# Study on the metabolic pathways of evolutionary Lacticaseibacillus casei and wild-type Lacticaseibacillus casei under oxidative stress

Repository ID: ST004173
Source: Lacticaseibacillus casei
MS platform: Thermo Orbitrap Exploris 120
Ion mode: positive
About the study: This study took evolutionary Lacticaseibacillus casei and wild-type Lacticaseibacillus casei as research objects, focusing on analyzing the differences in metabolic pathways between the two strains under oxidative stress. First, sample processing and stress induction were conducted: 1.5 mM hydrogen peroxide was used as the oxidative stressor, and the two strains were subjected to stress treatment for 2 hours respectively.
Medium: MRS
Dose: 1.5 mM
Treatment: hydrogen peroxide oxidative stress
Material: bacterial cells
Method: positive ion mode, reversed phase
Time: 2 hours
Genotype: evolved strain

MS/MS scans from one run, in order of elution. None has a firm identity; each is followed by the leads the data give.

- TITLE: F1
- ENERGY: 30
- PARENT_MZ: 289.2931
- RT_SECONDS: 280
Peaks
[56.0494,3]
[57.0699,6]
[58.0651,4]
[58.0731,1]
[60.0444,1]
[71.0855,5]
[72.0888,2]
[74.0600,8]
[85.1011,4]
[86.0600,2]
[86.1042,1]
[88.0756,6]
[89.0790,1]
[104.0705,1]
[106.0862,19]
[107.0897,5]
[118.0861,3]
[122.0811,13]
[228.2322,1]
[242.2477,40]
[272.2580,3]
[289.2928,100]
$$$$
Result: The ion is C17H38NO2+. What was isolated is the M+1 isotope of that ion. Estimated probability 0.98.

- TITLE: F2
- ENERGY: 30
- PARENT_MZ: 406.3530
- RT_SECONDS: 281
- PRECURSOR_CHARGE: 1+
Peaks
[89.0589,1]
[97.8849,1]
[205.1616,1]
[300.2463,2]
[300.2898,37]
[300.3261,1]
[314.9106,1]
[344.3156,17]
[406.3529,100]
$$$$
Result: Tentatively CCCCCCCCCCCCN(CCOCCO)CCOCCOCCO or a related isomer (C22H47NO5, [M+H]+). Estimated probability 0.65.
Candidates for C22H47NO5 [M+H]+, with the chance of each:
  CCCCCCCCCCCCN(CCOCCO)CCOCCOCCO, p=65%
  other, p=35%
Peak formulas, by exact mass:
  300.2898: C18H38NO2+
  344.3156: C20H42NO3+ (C2H6O2 lost)
  406.3529: C22H48NO5+ precursor

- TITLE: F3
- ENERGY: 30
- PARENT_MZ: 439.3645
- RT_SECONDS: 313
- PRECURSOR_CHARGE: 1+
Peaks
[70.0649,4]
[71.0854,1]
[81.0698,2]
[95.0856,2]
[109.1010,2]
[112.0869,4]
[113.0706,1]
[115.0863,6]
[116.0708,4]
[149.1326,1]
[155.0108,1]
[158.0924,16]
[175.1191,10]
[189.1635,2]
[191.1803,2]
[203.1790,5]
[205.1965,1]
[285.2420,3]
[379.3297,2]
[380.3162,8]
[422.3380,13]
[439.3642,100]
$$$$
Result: A weak lead: FA 18:1 amide of arginine, C24H46N4O3, [M+H]+. Estimated probability 0.50.
Peak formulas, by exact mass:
  70.0649: C4H8N+
  71.0854: C5H11+
  81.0698: C6H9+
  95.0856: C7H11+
  109.1010: C8H13+
  112.0869: C5H10N3+
  113.0706: C5H9N2O+
  115.0863: C5H11N2O+
  116.0708: C5H10NO2+
  149.1326: C11H17+
  158.0924: C6H12N3O2+
  175.1191: C6H15N4O2+
  189.1635: C14H21+
  191.1803: C14H23+
  203.1790: C15H23+
  285.2420: C17H33O3+
  380.3162: C23H42NO3+ (CH5N3 lost)
  422.3380: C24H44N3O3+ (NH3 lost)
  439.3642: C24H47N4O3+ precursor

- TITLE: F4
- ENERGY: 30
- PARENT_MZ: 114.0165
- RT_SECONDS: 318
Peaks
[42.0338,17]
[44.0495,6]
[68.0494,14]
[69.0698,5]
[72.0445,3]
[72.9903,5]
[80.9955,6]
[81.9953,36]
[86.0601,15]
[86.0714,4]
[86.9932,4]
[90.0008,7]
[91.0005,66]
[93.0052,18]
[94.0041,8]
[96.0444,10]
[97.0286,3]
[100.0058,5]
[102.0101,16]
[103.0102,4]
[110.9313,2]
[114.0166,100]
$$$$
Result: Low-mass fragments fit 42.0338 C2H4N+. No confident formula. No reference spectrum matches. The spectrum may be mixed.

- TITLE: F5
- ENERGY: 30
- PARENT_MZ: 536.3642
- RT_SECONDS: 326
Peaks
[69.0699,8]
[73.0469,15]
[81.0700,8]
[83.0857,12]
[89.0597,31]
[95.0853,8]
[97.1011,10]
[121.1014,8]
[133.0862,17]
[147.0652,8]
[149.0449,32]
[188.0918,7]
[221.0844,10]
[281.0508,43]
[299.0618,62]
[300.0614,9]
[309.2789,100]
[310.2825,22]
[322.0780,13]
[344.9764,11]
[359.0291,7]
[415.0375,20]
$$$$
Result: Low-mass fragments fit 147.0652 C6H11O4+, 133.0862 C6H13O3+, 121.1014 C9H13+, 97.1011 C7H13+, 95.0853 C7H11+, 89.0597 C4H9O2+, 83.0857 C6H11+, 81.0700 C6H9+, 69.0699 C5H9+. Commonly read as 133.0862 (polyethylene glycol unit), 89.0597 (polyethylene glycol unit), though other structures fit. No confident formula. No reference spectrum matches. The spectrum may be mixed.

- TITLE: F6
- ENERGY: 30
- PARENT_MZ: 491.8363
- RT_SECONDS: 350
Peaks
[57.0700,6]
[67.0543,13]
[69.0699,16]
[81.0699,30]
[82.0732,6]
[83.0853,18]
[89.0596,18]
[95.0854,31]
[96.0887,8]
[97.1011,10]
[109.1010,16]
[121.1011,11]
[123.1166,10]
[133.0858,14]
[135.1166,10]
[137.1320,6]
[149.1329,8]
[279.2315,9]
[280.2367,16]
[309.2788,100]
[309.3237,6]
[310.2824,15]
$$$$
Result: Low-mass fragments fit 149.1329 C11H17+, 137.1320 C10H17+, 135.1166 C10H15+, 133.0858 C6H13O3+, 123.1166 C9H15+, 121.1011 C9H13+, 109.1010 C8H13+, 97.1011 C7H13+, 95.0854 C7H11+, 89.0596 C4H9O2+, 83.0853 C6H11+, 81.0699 C6H9+, 69.0699 C5H9+, 67.0543 C5H7+, 57.0700 C4H9+. Commonly read as 89.0596 (polyethylene glycol unit), though other structures fit. No confident formula. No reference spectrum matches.

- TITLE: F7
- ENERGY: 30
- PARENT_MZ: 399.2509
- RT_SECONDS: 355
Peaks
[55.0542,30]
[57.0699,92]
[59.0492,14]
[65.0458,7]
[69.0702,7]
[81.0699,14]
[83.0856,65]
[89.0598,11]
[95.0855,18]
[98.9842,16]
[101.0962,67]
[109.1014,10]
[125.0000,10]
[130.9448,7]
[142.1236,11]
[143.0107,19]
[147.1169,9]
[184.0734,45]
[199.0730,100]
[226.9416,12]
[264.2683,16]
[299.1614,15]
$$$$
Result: Low-mass fragments fit 147.1169 C11H15+, 109.1014 C8H13+, 101.0962 C6H13O+, 95.0855 C7H11+, 89.0598 C4H9O2+, 83.0856 C6H11+, 81.0699 C6H9+, 69.0702 C5H9+, 59.0492 C3H7O+, 57.0699 C4H9+, 55.0542 C4H7+. No confident formula. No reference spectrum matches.

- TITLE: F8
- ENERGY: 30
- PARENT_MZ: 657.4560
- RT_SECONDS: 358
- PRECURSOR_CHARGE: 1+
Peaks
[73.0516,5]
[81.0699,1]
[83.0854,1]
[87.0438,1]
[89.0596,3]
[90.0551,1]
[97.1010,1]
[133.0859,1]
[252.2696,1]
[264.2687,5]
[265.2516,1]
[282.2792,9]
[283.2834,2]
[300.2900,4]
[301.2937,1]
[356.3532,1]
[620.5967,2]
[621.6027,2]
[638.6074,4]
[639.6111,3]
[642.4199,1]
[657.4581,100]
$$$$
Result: The ion is C34H66NaO10+. Another ion of the same compound would help confirm this.

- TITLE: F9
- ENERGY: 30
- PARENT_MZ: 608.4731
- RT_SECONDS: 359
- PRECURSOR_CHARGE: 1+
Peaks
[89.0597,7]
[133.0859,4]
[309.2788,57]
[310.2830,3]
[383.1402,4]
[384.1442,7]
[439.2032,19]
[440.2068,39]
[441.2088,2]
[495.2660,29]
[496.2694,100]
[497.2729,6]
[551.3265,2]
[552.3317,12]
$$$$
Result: Ion C32H66NO9+, likely [M+NH4]+ of C32H62O9; structure open. Some main peaks are unassigned, so the spectrum may be mixed.

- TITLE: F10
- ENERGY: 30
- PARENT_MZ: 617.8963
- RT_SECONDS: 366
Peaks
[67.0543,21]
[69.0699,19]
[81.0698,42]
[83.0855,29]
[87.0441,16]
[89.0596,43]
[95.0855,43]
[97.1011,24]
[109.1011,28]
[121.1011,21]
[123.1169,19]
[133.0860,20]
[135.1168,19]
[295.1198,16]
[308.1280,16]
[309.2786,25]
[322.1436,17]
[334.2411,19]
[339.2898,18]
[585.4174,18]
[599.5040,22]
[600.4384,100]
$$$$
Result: Low-mass fragments fit 135.1168 C10H15+, 133.0860 C6H13O3+, 123.1169 C9H15+, 121.1011 C9H13+, 109.1011 C8H13+, 97.1011 C7H13+, 95.0855 C7H11+, 89.0596 C4H9O2+, 87.0441 C4H7O2+, 83.0855 C6H11+, 81.0698 C6H9+, 69.0699 C5H9+, 67.0543 C5H7+. Commonly read as 133.0860 (polyethylene glycol unit), 89.0596 (polyethylene glycol unit), though other structures fit. No confident formula. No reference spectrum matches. The spectrum may be mixed.

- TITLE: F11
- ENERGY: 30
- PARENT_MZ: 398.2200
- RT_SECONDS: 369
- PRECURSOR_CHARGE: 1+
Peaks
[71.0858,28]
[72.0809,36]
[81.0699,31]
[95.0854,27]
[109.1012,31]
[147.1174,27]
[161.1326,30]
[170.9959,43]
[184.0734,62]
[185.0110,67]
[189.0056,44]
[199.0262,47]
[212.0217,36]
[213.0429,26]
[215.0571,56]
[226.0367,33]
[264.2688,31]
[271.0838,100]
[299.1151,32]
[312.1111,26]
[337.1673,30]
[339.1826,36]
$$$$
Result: Low-mass fragments fit 161.1326 C12H17+, 109.1012 C8H13+, 95.0854 C7H11+, 81.0699 C6H9+, 72.0809 C4H10N+, 71.0858 C5H11+. No confident formula. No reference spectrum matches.

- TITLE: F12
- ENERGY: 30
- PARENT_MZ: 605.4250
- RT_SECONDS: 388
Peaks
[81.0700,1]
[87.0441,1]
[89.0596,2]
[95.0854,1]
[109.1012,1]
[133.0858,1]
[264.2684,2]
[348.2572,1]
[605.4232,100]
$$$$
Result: Tentatively Polidocanol, CCCCCCCCCCCCOCCOCCOCCOCCOCCOCCOCCOCCOCCO or a related isomer (C30H62O10, [M+Na]+). Another ion of the same compound would help confirm this. Estimated probability 0.50.
Peak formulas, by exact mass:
  81.0700: C6H9+
  87.0441: C4H7O2+
  89.0596: C4H9O2+
  95.0854: C7H11+
  109.1012: C8H13+
  133.0858: C6H13O3+
  605.4232: C30H62NaO10+ precursor

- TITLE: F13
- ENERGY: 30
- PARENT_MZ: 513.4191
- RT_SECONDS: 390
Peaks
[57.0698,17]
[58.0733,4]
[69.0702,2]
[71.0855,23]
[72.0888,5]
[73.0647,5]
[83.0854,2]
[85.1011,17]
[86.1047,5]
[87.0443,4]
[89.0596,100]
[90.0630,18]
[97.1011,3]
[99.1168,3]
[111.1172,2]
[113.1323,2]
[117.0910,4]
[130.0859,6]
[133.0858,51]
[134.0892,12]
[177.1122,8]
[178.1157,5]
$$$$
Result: Tentatively Dodecylheptaglycol, CCCCCCCCCCCCOCCOCCOCCOCCOCCOCCOCCO or a related isomer (C26H54O8, [M+NH4]+). Class: Organooxygen compounds. What was isolated is the M+1 isotope of that ion. Estimated probability 0.58.

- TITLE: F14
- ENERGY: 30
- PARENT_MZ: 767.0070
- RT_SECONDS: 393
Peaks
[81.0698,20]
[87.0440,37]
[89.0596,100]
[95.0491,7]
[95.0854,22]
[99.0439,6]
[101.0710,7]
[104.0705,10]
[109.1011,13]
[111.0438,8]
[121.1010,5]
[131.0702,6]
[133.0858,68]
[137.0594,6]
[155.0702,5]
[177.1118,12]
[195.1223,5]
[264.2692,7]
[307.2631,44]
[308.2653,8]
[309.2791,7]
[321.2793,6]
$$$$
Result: Low-mass fragments fit 133.0858 C6H13O3+, 131.0702 C6H11O3+, 121.1010 C9H13+, 111.0438 C6H7O2+, 109.1011 C8H13+, 104.0705 C4H10NO2+, 101.0710 C4H9N2O+, 99.0439 C5H7O2+, 95.0854 C7H11+, 95.0491 C6H7O+, 89.0596 C4H9O2+, 87.0440 C4H7O2+, 81.0698 C6H9+. Commonly read as 133.0858 (polyethylene glycol unit), 89.0596 (polyethylene glycol unit), though other structures fit. No confident formula. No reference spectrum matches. The spectrum may be mixed.

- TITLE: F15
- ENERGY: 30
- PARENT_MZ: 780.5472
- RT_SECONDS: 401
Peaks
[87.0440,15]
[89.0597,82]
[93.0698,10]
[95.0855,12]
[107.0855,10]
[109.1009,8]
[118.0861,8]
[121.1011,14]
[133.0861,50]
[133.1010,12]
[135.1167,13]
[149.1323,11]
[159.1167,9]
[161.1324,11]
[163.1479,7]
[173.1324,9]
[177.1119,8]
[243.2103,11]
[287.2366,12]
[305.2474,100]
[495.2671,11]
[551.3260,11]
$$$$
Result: Low-mass fragments fit 173.1324 C13H17+, 163.1479 C12H19+, 161.1324 C12H17+, 159.1167 C12H15+, 149.1323 C11H17+, 135.1167 C10H15+, 133.1010 C10H13+, 133.0861 C6H13O3+, 121.1011 C9H13+, 118.0861 C5H12NO2+, 109.1009 C8H13+, 107.0855 C8H11+, 95.0855 C7H11+, 93.0698 C7H9+, 89.0597 C4H9O2+, 87.0440 C4H7O2+. Commonly read as 133.0861 (polyethylene glycol unit), 89.0597 (polyethylene glycol unit), though other structures fit. No confident formula. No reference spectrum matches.

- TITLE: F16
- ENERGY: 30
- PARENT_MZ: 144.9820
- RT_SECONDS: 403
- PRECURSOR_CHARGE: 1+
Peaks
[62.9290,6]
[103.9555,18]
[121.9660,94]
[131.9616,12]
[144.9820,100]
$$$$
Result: Reads as inorganic or metal-containing ion. Estimated probability 0.80.

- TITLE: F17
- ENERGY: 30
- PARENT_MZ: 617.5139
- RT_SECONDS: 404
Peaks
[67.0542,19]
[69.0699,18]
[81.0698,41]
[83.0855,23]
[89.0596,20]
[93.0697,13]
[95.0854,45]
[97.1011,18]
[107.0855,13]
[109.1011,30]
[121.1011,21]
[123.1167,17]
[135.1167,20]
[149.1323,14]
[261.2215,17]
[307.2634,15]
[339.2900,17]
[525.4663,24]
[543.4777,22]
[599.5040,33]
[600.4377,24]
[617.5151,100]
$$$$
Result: Ion formula probably C39H69O5+. Estimated probability 0.70.
Peak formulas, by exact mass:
  67.0542: C5H7+
  69.0699: C5H9+
  81.0698: C6H9+
  83.0855: C6H11+
  93.0697: C7H9+
  95.0854: C7H11+
  97.1011: C7H13+
  107.0855: C8H11+
  109.1011: C8H13+
  121.1011: C9H13+
  123.1167: C9H15+
  135.1167: C10H15+
  149.1323: C11H17+
  261.2215: C18H29O+
  307.2634: C20H35O2+
  339.2900: C21H39O3+
  525.4663: C36H61O2+ (C3H8O3 lost)
  543.4777: C36H63O3+ (C3H6O2 lost)
  599.5040: C39H67O4+ (H2O lost)
  617.5151: C39H69O5+ precursor

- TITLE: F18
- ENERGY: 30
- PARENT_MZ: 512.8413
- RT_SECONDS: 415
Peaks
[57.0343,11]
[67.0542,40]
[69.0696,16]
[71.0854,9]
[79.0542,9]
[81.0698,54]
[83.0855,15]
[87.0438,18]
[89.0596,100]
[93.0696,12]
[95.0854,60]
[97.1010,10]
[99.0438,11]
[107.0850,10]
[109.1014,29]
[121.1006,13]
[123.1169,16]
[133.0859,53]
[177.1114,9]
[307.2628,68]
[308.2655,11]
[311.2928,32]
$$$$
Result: Low-mass fragments fit 133.0859 C6H13O3+, 123.1169 C9H15+, 109.1014 C8H13+, 107.0850 C8H11+, 99.0438 C5H7O2+, 97.1010 C7H13+, 95.0854 C7H11+, 93.0696 C7H9+, 89.0596 C4H9O2+, 87.0438 C4H7O2+, 83.0855 C6H11+, 81.0698 C6H9+, 79.0542 C6H7+, 71.0854 C5H11+, 69.0696 C5H9+, 67.0542 C5H7+. Commonly read as 133.0859 (polyethylene glycol unit), 89.0596 (polyethylene glycol unit), though other structures fit. No confident formula. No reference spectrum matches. The spectrum may be mixed.

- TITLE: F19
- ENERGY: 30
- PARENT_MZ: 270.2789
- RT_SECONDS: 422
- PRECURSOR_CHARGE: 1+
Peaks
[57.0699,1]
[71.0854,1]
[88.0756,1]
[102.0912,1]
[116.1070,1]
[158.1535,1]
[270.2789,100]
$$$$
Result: Tentatively Heptadecanamide, CCCCCCCCCCCCCCCCC(N)=O or a related isomer (C17H35NO, [M+H]+). Estimated probability 0.55.
Candidates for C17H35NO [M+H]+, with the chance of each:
  Heptadecanamide, CCCCCCCCCCCCCCCCC(N)=O, p=55%
  other, p=45%
Peak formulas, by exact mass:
  57.0699: C4H9+
  71.0854: C5H11+
  88.0756: C4H10NO+
  102.0912: C5H12NO+
  116.1070: C6H14NO+
  158.1535: C9H20NO+
  270.2789: C17H36NO+ precursor

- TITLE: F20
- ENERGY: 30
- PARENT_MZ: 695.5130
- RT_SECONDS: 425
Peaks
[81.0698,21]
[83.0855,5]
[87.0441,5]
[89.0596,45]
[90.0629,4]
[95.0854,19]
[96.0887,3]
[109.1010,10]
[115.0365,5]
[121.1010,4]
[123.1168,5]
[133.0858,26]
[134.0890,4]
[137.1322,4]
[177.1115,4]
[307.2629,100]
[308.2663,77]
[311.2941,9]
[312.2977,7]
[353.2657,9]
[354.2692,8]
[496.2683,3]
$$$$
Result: Ion C36H72NO11+, likely [M+NH4]+ of C36H68O11; structure open. What was isolated is the M+1 isotope of that ion. Estimated probability 0.87.

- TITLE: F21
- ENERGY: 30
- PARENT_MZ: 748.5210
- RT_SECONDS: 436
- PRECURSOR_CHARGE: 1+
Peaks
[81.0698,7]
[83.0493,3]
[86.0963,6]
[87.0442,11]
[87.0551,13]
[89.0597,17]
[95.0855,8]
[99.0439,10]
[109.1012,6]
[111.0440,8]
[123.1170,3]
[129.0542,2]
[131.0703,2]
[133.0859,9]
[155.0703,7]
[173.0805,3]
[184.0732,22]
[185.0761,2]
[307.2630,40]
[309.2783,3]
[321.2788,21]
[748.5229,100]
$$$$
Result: Low-mass fragments fit 173.0805 C8H13O4+, 155.0703 C8H11O3+, 133.0859 C6H13O3+, 131.0703 C6H11O3+, 129.0542 C6H9O3+, 123.1170 C9H15+, 111.0440 C6H7O2+, 109.1012 C8H13+, 99.0439 C5H7O2+, 95.0855 C7H11+, 89.0597 C4H9O2+, 87.0551 C3H7N2O+, 87.0442 C4H7O2+, 86.0963 C5H12N+, 83.0493 C5H7O+, 81.0698 C6H9+. Commonly read as 133.0859 (polyethylene glycol unit), 89.0597 (polyethylene glycol unit), though other structures fit. No confident formula. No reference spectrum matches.

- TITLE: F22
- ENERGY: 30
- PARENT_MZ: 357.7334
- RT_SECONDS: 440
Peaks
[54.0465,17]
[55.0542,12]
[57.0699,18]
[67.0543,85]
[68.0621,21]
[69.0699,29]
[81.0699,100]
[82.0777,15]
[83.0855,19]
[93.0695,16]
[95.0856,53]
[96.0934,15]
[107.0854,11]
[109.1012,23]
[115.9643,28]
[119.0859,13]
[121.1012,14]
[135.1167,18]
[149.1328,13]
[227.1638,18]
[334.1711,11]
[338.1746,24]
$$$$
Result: Low-mass fragments fit 149.1328 C11H17+, 135.1167 C10H15+, 121.1012 C9H13+, 119.0859 C9H11+, 109.1012 C8H13+, 107.0854 C8H11+, 95.0856 C7H11+, 93.0695 C7H9+, 83.0855 C6H11+, 81.0699 C6H9+, 69.0699 C5H9+, 67.0543 C5H7+, 57.0699 C4H9+, 55.0542 C4H7+. No confident formula. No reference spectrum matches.
